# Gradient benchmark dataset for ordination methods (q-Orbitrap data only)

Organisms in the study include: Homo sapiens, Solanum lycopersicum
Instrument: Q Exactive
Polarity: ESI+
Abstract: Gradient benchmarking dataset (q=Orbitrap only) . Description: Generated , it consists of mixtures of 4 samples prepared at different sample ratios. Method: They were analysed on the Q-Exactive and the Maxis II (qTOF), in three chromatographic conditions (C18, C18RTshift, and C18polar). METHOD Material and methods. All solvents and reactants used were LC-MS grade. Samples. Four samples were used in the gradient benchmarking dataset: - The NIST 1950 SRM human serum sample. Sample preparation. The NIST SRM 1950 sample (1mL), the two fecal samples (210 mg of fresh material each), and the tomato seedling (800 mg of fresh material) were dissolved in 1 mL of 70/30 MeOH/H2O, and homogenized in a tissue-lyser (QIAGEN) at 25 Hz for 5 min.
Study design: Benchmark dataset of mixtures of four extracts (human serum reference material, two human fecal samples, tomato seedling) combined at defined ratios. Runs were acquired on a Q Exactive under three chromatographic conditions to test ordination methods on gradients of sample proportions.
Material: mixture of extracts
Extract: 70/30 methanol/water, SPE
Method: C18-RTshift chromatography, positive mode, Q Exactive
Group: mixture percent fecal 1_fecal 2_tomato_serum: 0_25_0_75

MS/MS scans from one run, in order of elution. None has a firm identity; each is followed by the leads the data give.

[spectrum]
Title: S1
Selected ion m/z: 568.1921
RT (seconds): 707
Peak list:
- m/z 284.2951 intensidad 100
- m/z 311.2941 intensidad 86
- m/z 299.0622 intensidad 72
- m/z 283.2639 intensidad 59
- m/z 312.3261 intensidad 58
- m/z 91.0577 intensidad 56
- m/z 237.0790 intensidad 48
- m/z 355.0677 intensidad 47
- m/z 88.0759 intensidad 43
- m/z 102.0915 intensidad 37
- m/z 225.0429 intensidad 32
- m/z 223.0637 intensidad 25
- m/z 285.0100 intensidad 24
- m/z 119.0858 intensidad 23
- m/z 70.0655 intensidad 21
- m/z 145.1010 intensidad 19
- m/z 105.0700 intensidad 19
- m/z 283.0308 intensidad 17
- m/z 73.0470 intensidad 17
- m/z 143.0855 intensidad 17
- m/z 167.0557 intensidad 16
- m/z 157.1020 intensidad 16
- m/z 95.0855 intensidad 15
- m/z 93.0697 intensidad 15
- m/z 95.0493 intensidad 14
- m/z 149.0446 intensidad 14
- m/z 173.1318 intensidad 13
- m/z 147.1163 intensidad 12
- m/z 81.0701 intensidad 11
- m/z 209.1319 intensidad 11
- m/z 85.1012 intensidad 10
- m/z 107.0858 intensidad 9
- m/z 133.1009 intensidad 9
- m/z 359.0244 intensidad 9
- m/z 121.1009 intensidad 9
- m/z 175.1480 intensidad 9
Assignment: Reads as siloxane background ion. Estimated probability 0.95.

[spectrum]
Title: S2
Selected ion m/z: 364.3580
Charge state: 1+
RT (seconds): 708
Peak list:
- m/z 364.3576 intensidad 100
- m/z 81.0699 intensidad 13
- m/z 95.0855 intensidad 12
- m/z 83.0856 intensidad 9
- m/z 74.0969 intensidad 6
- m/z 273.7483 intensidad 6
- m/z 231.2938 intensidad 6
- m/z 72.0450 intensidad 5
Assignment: Tentative composition C24H46NO+. Estimated probability 0.84.
Assigned peaks: 364.3576 precursor; 95.0855 C7H11+; 83.0856 C6H11+; 81.0699 C6H9+; 74.0969 C4H12N+; 72.0450 C3H6NO+

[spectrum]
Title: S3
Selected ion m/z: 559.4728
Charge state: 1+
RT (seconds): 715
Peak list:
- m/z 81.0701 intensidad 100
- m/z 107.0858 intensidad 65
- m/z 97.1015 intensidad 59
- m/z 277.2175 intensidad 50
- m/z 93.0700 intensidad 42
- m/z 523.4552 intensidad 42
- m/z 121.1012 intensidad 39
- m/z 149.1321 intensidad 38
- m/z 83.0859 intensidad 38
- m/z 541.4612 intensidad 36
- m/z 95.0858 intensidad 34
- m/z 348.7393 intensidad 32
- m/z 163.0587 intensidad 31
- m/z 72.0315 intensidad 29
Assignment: Tentative composition C36H63O4+. Estimated probability 0.86.
Assigned peaks: 541.4612 C36H61O3+ (loss of H2O); 149.1321 C11H17+; 121.1012 C9H13+; 107.0858 C8H11+; 97.1015 C7H13+; 95.0858 C7H11+; 93.0700 C7H9+; 83.0859 C6H11+; 81.0701 C6H9+
